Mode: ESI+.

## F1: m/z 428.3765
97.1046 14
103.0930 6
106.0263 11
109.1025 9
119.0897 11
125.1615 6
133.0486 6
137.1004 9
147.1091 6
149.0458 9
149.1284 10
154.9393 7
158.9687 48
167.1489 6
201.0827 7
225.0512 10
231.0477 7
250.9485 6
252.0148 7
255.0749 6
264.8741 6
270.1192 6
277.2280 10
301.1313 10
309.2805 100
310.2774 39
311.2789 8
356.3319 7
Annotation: Tentative composition C25H50NO4+. (p = 0.80). Retention time: 27.6 min.
Fragment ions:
- m/z 109.1025 C8H13+
- m/z 133.0486 C5H9O4+
- m/z 309.2805 C20H37O2+
- m/z 310.2774 C19H36NO2+
- m/z 356.3319 C25H42N+ loss of H8O4

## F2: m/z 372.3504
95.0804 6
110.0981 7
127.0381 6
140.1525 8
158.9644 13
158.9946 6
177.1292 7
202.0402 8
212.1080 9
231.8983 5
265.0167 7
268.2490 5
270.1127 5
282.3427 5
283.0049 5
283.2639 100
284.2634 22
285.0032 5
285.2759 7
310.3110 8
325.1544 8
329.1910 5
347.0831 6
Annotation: Tentative composition C22H46NO3+. This scan alone may not settle the call. (p = 0.79). Retention time: 27.6 min.
Fragment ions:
- m/z 110.0981 C7H12N+
- m/z 177.1292 C12H17O+
- m/z 283.2639 C18H35O2+ loss of C4H11NO
- m/z 310.3110 C20H40NO+ loss of C2H6O2

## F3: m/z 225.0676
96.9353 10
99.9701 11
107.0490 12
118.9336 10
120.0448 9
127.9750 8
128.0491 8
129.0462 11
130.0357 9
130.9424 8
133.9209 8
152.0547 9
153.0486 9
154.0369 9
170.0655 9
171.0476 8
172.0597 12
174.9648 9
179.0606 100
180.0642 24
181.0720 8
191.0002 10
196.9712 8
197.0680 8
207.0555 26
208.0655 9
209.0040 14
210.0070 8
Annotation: Tentatively phenazine-1-carboxylic acid, O=C(O)c1cccc2nc3ccccc3nc12 (C13H8N2O2, [M+H]+). Likely class: Diazanaphthalenes. (p = 0.56). Retention time: 26.0 min.
Structure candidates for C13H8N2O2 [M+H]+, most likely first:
- phenazine-1-carboxylic acid, O=C(O)c1cccc2nc3ccccc3nc12 (0.56)
- phenazine-2-carboxylic acid, O=C(O)c1ccc2nc3ccccc3nc2c1 (0.04)
- none of these (0.40)
Fragment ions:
- m/z 120.0448 C7H6NO+
- m/z 128.0491 C9H6N+ loss of C4H3NO2
- m/z 129.0462 C8H5N2+ loss of C5H4O2
- m/z 179.0606 C12H7N2+ loss of CH2O2
- m/z 207.0555 C13H7N2O+ loss of H2O

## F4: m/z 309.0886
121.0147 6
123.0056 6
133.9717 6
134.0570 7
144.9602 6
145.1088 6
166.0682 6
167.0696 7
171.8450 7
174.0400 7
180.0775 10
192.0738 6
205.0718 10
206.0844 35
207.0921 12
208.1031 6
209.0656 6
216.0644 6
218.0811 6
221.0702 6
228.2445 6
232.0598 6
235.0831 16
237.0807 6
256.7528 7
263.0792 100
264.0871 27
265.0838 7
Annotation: Tentative composition C17H13N2O4+. (p = 0.66). Retention time: 23.2 min.
Structure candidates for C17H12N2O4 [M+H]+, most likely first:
- Flazin, O=C(O)c1cc2c([nH]c3ccccc32)c(-c2ccc(CO)o2)n1 (0.46)
- none of these (0.54)
Fragment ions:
- m/z 207.0921 C14H11N2+
- m/z 216.0644 C12H10NO3+ loss of C5H3NO
- m/z 221.0702 C14H9N2O+ loss of C3H4O3
- m/z 232.0598 C12H10NO4+ loss of C5H3N
- m/z 263.0792 C16H11N2O2+ loss of CH2O2

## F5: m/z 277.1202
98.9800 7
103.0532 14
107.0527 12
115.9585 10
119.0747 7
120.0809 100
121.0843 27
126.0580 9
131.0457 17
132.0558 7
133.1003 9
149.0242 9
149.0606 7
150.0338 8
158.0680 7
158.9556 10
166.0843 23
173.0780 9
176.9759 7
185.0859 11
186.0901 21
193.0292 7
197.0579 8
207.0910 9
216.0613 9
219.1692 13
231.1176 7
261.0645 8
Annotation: Tentative composition C14H17N2O4+. Likely class: Carboxylic acids and derivatives. (p = 0.84). Retention time: 18.8 min.
Structure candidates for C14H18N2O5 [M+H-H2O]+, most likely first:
- Glutamylphenylalanine, NC(CCC(=O)NC(Cc1ccccc1)C(=O)O)C(=O)O (0.26)
- none of these (0.74)
Fragment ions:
- m/z 103.0532 C8H7+
- m/z 120.0809 C8H10N+
- m/z 131.0457 C4H7N2O3+
- m/z 133.1003 C10H13+
- m/z 149.0242 C8H5O3+
- m/z 149.0606 C9H9O2+
- m/z 186.0901 C12H12NO+ loss of C2H5NO3
- m/z 197.0579 C13H9O2+ loss of CH8N2O2

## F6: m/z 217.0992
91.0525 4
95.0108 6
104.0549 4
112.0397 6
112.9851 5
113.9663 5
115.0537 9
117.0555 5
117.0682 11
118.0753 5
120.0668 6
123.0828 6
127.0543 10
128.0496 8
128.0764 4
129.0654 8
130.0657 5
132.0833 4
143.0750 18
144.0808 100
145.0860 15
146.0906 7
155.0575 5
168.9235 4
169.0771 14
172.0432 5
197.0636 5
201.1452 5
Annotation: Tentative composition C12H13N2O2+. (p = 0.72). Retention time: 16.8 min.
Fragment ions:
- m/z 112.0397 C5H6NO2+
- m/z 115.0537 C9H7+
- m/z 127.0543 C10H7+ loss of C2H6N2O2
- m/z 128.0496 C9H6N+ loss of C3H7NO2
- m/z 129.0654 C5H9N2O2+ loss of C7H4
- m/z 130.0657 C9H8N+ loss of C3H5NO2
- m/z 144.0808 C10H10N+ loss of C2H3NO2
- m/z 169.0771 C11H9N2+ loss of CH4O2

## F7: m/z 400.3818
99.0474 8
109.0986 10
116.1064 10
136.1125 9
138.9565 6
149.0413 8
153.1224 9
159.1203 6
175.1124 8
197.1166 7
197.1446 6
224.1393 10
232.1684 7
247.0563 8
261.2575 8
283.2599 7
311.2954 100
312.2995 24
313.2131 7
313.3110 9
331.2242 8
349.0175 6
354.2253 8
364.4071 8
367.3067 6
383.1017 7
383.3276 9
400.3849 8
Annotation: Tentative composition C24H50NO3+. (p = 0.85). Retention time: 29.5 min.
Fragment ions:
- m/z 116.1064 C6H14NO+
- m/z 136.1125 C9H14N+
- m/z 311.2954 C20H39O2+ loss of C4H11NO
- m/z 313.3110 C20H41O2+ loss of C4H9NO

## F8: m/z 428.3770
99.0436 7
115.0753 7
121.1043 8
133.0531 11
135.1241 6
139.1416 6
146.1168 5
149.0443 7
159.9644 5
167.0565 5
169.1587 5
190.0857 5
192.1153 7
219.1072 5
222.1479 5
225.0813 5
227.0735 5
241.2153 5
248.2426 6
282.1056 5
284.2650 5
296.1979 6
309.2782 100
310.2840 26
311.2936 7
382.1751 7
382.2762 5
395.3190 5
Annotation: Tentative composition C25H50NO4+. (p = 0.80). Retention time: 27.9 min.
Fragment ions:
- m/z 99.0436 C5H7O2+
- m/z 115.0753 C6H11O2+
- m/z 146.1168 C7H16NO2+
- m/z 169.1587 C11H21O+
- m/z 222.1479 C13H20NO2+
- m/z 241.2153 C15H29O2+
- m/z 309.2782 C20H37O2+
- m/z 311.2936 C20H39O2+

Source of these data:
Organism or sample type: Pseudomonas aeruginosa
Instrument: maXis
Preparation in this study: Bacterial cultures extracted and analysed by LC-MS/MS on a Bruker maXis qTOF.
Sample metadata: strain: PAO1 phzF2 transposon mutant; genotype: phzF2 transposon insertion mutant
Title: Paeruginosa PAO1 - PhzF2 metabolomics
